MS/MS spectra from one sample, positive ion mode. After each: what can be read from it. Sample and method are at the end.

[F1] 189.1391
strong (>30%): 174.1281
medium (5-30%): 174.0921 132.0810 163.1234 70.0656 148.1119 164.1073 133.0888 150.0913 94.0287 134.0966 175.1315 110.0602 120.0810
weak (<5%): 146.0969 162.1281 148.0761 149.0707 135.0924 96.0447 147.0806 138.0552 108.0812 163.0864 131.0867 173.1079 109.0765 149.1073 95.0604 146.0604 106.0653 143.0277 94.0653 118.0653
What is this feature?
Best ion formula, uncertain: C12H17N2+. Eluted at 2.8 min.

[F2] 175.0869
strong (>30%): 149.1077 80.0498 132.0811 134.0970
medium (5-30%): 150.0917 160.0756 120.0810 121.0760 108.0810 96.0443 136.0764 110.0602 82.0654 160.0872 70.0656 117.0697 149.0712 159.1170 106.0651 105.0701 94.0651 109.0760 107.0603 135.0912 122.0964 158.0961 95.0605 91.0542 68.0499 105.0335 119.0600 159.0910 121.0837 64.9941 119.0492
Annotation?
Best ion formula, uncertain: C10H11N2O+. Confidence 0.88. Eluted at 2.8 min.
Fragment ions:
- 68.0499 = C4H6N+
- 70.0656 = C4H8N+
- 80.0498 = C5H6N+
- 82.0654 = C5H8N+
- 91.0542 = C7H7+
- 94.0651 = C6H8N+
- 95.0605 = C5H7N2+
- 96.0443 = C5H6NO+
- 105.0335 = C7H5O+
- 105.0701 = C8H9+
- 106.0651 = C7H8N+
- 107.0603 = C6H7N2+
- 108.0810 = C7H10N+
- 109.0760 = C6H9N2+
- 110.0602 = C6H8NO+
- 117.0697 = C9H9+
- 119.0492 = C8H7O+
- 119.0600 = C7H7N2+
- 120.0810 = C8H10N+
- 121.0760 = C7H9N2+
- 132.0811 = C9H10N+
- 136.0764 = C8H10NO+
- 149.0712 = C8H9N2O+

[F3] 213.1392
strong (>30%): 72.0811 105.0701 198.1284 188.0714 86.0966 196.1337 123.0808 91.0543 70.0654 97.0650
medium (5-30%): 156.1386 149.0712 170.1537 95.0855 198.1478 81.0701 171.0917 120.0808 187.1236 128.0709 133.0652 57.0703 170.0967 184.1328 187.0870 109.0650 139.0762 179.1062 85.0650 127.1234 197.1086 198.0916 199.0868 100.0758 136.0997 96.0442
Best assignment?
Best ion formula, uncertain: C14H17N2+. This scan alone may not settle the call. Eluted at 2.8 min.

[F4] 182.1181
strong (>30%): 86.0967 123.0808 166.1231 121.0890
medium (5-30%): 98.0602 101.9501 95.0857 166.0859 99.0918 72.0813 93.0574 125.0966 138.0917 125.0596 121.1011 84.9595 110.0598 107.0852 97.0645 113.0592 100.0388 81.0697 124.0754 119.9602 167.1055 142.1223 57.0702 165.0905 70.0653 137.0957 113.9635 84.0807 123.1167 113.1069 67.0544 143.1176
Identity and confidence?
Ion C10H16NO2+, likely [M+H]+ of C10H15NO2; structure open. Confidence 0.76. Eluted at 2.6 min.
Fragment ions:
- 57.0702 = C4H9+
- 67.0544 = C5H7+
- 70.0653 = C4H8N+
- 72.0813 = C4H10N+
- 81.0697 = C6H9+
- 84.0807 = C5H10N+
- 86.0967 = C5H12N+
- 93.0574 = C6H7N+•
- 95.0857 = C7H11+
- 97.0645 = C6H9O+
- 98.0602 = C5H8NO+
- 100.0388 = C4H6NO2+
- 107.0852 = C8H11+
- 110.0598 = C6H8NO+
- 113.0592 = C6H9O2+
- 121.0890 = C8H11N+•
- 121.1011 = C9H13+
- 123.0808 = C8H11O+
- 123.1167 = C9H15+
- 124.0754 = C7H10NO+
- 125.0596 = C7H9O2+
- 125.0966 = C8H13O+
- 137.0957 = C9H13O+
- 138.0917 = C8H12NO+
- 165.0905 = C10H13O2+
- 166.0859 = C9H12NO2+

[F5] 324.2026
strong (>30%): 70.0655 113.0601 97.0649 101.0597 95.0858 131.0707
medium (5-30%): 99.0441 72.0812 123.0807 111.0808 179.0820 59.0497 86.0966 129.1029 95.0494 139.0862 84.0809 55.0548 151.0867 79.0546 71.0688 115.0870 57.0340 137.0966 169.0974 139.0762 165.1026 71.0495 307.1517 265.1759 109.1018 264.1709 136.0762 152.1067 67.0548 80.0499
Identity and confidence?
Best ion formula, uncertain: C14H30NO7+. Another ion of the same compound would help confirm this. Confidence 0.54. Eluted at 2.8 min.
Fragment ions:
- 55.0548 = C4H7+
- 57.0340 = C3H5O+
- 59.0497 = C3H7O+
- 67.0548 = C5H7+
- 70.0655 = C4H8N+
- 71.0495 = C4H7O+
- 72.0812 = C4H10N+
- 79.0546 = C6H7+
- 80.0499 = C5H6N+
- 84.0809 = C5H10N+
- 86.0966 = C5H12N+
- 95.0494 = C6H7O+
- 95.0858 = C7H11+
- 97.0649 = C6H9O+
- 99.0441 = C5H7O2+
- 101.0597 = C5H9O2+
- 109.1018 = C8H13+
- 111.0808 = C7H11O+
- 113.0601 = C6H9O2+
- 123.0807 = C8H11O+
- 131.0707 = C6H11O3+
- 136.0762 = C8H10NO+
- 137.0966 = C9H13O+
- 139.0762 = C8H11O2+
- 152.1067 = C9H14NO+

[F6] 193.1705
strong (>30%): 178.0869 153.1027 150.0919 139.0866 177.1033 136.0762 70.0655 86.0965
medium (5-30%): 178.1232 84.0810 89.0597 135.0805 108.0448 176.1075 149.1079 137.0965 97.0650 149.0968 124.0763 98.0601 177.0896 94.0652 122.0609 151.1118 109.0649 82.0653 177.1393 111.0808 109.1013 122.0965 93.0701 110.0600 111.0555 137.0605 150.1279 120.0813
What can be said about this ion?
Best ion formula, uncertain: C12H21N2+. This scan alone may not settle the call. Much of the strong signal is not assigned to this ion. Eluted at 2.7 min.

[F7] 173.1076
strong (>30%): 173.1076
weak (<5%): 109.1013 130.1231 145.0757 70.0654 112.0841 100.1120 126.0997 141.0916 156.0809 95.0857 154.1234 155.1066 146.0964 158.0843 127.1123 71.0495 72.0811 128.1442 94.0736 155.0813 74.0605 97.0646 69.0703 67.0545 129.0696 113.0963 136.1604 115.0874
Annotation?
Best ion formula, uncertain: C11H13N2+. Eluted at 2.7 min.

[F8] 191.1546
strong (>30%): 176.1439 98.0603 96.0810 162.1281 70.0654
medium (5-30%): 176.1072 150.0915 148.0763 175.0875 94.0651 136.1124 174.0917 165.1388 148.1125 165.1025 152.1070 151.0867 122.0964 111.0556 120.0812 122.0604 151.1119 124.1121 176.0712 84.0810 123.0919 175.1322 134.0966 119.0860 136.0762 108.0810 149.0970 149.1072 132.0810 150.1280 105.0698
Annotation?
Best ion formula, uncertain: C12H19N2+. Eluted at 2.8 min.

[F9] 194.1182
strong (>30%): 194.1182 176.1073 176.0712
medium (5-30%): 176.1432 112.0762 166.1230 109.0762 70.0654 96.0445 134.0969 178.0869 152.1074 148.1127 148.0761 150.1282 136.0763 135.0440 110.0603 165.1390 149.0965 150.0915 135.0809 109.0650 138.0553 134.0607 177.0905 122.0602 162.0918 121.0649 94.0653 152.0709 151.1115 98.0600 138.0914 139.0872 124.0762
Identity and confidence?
Best ion formula, uncertain: C11H16NO2+. Confidence 0.81. Eluted at 2.8 min.
Fragment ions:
- 70.0654 = C4H8N+
- 94.0653 = C6H8N+
- 96.0445 = C5H6NO+
- 98.0600 = C5H8NO+
- 109.0650 = C7H9O+
- 110.0603 = C6H8NO+
- 112.0762 = C6H10NO+
- 121.0649 = C8H9O+
- 122.0602 = C7H8NO+
- 124.0762 = C7H10NO+
- 134.0607 = C8H8NO+
- 134.0969 = C9H12N+
- 135.0440 = C8H7O2+
- 135.0809 = C9H11O+
- 136.0763 = C8H10NO+
- 138.0553 = C7H8NO2+
- 138.0914 = C8H12NO+
- 148.0761 = C9H10NO+
- 148.1127 = C10H14N+
- 149.0965 = C10H13O+
- 150.0915 = C9H12NO+
- 150.1282 = C10H16N+
- 151.1115 = C10H15O+
- 152.0709 = C8H10NO2+
- 152.1074 = C9H14NO+
- 162.0918 = C10H12NO+
- 166.1230 = C10H16NO+
- 176.1073 = C11H14NO+
- 177.0905 = C11H13O2+
- 178.0869 = C10H12NO2+
- 194.1182 = C11H16NO2+ precursor

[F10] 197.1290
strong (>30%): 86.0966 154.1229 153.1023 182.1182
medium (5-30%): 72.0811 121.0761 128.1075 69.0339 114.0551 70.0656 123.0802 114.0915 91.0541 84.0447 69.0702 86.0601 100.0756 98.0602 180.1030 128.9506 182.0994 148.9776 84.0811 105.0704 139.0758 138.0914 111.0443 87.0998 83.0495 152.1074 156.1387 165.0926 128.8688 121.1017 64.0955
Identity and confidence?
Best ion formula, uncertain: C10H17N2O2+. Confidence 0.75. Eluted at 2.7 min.
Fragment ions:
- 69.0339 = C4H5O+
- 69.0702 = C5H9+
- 70.0656 = C4H8N+
- 72.0811 = C4H10N+
- 83.0495 = C5H7O+
- 84.0447 = C4H6NO+
- 84.0811 = C5H10N+
- 86.0601 = C4H8NO+
- 86.0966 = C5H12N+
- 91.0541 = C7H7+
- 98.0602 = C5H8NO+
- 100.0756 = C5H10NO+
- 105.0704 = C8H9+
- 111.0443 = C6H7O2+
- 114.0551 = C5H8NO2+
- 114.0915 = C6H12NO+
- 121.0761 = C7H9N2+
- 121.1017 = C9H13+
- 123.0802 = C8H11O+
- 128.1075 = C7H14NO+
- 138.0914 = C8H12NO+
- 139.0758 = C8H11O2+
- 152.1074 = C9H14NO+
- 153.1023 = C8H13N2O+
- 154.1229 = C9H16NO+
- 180.1030 = C10H14NO2+

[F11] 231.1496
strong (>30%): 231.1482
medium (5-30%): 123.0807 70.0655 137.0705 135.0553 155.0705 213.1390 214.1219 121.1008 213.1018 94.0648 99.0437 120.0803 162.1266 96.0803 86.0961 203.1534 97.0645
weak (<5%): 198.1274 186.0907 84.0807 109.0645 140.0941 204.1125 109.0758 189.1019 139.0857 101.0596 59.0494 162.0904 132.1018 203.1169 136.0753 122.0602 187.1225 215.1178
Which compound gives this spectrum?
Neutral losses: H2O to 213.1390, C3H6 to 189.1019. Small ions: 135.0553 C7H7N2O+, 123.0807 C8H11O+, 122.0602 C7H8NO+, 84.0807 C5H10N+, 70.0655 C4H8N+, 59.0494 C3H7O+. No formula scored well. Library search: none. Eluted at 2.7 min.

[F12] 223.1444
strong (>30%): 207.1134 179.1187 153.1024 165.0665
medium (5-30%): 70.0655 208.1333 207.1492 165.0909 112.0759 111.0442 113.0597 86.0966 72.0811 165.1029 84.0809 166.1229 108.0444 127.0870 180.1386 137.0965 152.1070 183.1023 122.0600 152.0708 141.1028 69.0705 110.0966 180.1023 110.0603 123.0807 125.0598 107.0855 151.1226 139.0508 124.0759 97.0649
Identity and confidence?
Best ion formula, uncertain: C12H19N2O2+. Confidence 0.72. Eluted at 2.7 min.
Fragment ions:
- 69.0705 = C5H9+
- 70.0655 = C4H8N+
- 72.0811 = C4H10N+
- 84.0809 = C5H10N+
- 86.0966 = C5H12N+
- 97.0649 = C6H9O+
- 107.0855 = C8H11+
- 108.0444 = C6H6NO+
- 110.0603 = C6H8NO+
- 110.0966 = C7H12N+
- 111.0442 = C6H7O2+
- 112.0759 = C6H10NO+
- 113.0597 = C6H9O2+
- 122.0600 = C7H8NO+
- 123.0807 = C8H11O+
- 124.0759 = C7H10NO+
- 125.0598 = C7H9O2+
- 127.0870 = C6H11N2O+
- 137.0965 = C9H13O+
- 139.0508 = C6H7N2O2+
- 141.1028 = C7H13N2O+
- 151.1226 = C9H15N2+
- 152.0708 = C8H10NO2+
- 152.1070 = C9H14NO+
- 153.1024 = C8H13N2O+
- 165.0665 = C8H9N2O2+
- 165.0909 = C10H13O2+
- 165.1029 = C9H13N2O+
- 166.1229 = C10H16NO+
- 179.1187 = C10H15N2O+
- 180.1023 = C10H14NO2+
- 180.1386 = C11H18NO+
- 207.1134 = C11H15N2O2+

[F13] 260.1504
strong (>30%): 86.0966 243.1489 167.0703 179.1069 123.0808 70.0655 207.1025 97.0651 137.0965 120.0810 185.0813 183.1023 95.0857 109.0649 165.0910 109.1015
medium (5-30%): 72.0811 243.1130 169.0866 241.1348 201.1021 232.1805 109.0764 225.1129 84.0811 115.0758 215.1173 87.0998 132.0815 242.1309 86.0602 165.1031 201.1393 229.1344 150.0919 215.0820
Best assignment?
Neutral losses: H2O + NH3 to 225.1129, C3H9NO2 to 169.0866. Small ions: 169.0866 C9H13O3+, 165.1031 C9H13N2O+, 137.0965 C9H13O+, 123.0808 C8H11O+, 115.0758 C6H11O2+, 109.1015 C8H13+, 109.0764 C6H9N2+, 109.0649 C7H9O+, 97.0651 C6H9O+, 95.0857 C7H11+, 86.0966 C5H12N+, 86.0602 C4H8NO+, 84.0811 C5H10N+, 72.0811 C4H10N+, 70.0655 C4H8N+. No formula scored well. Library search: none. Eluted at 2.6 min.

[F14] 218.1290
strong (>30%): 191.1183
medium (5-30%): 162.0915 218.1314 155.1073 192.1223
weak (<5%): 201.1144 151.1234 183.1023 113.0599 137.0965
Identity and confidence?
Best ion formula, uncertain: C12H16N3O+. Another ion of the same compound would help confirm this. Confidence 0.79. Eluted at 2.7 min.
Fragment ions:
- 151.1234 = C9H15N2+
- 162.0915 = C10H12NO+
- 191.1183 = C11H15N2O+
- 218.1314 = C12H16N3O+ precursor

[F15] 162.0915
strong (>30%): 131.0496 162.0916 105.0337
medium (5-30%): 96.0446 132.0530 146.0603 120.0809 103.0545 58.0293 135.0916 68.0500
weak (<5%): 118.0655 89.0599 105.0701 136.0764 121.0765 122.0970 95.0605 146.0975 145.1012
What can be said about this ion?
Ion C10H12NO+, likely [M+H]+ of C10H11NO; structure open. Confidence 0.85. Eluted at 2.7 min.
Possible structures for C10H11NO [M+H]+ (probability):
- N-methyl-3-phenylprop-2-enamide, CNC(=O)C=Cc1ccccc1 (18%)
- other (82%)
Fragment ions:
- 58.0293 = C2H4NO+
- 68.0500 = C4H6N+
- 96.0446 = C5H6NO+
- 103.0545 = C8H7+
- 105.0337 = C7H5O+
- 105.0701 = C8H9+
- 118.0655 = C8H8N+
- 120.0809 = C8H10N+
- 131.0496 = C9H7O+
- 146.0603 = C9H8NO+
- 162.0916 = C10H12NO+ precursor

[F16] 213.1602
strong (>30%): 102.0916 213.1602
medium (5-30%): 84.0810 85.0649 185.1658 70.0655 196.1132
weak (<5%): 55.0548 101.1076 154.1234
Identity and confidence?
Ion C11H21N2O2+, likely [M+H]+ of C11H20N2O2; structure open. Confidence 0.71. Eluted at 2.8 min.
Fragment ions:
- 55.0548 = C4H7+
- 70.0655 = C4H8N+
- 84.0810 = C5H10N+
- 85.0649 = C5H9O+
- 101.1076 = C5H13N2+
- 102.0916 = C5H12NO+
- 185.1658 = C10H21N2O+
- 213.1602 = C11H21N2O2+ precursor

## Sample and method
Sample origin: Homo sapiens
MS platform: Q Exactive
This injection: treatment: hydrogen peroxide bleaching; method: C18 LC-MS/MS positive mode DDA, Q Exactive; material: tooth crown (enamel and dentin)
Project: phase 3 300 human teeth samples
